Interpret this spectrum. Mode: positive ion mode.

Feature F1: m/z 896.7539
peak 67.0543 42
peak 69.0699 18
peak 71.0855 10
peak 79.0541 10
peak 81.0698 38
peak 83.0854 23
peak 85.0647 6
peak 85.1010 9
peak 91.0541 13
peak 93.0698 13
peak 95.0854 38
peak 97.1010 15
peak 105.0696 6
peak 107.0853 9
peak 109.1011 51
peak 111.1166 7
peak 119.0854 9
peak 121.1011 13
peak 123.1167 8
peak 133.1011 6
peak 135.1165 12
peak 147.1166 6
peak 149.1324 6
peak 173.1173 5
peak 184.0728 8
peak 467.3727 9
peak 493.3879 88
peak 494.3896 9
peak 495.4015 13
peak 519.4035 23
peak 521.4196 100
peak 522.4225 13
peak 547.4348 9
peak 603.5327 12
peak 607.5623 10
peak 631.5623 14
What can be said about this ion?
By mass alone: 173.1173 C9H17O3+, 149.1324 C11H17+, 147.1166 C11H15+, 135.1165 C10H15+, 133.1011 C10H13+, 119.0854 C9H11+, 111.1166 C8H15+, 109.1011 C8H13+, 107.0853 C8H11+, 105.0696 C8H9+, 97.1010 C7H13+, 95.0854 C7H11+, 93.0698 C7H9+, 91.0541 C7H7+, 85.1010 C6H13+, 85.0647 C5H9O+, 83.0854 C6H11+, 81.0698 C6H9+, 79.0541 C6H7+, 71.0855 C5H11+, 69.0699 C5H9+, 67.0543 C5H7+. Collision energy 27.5.
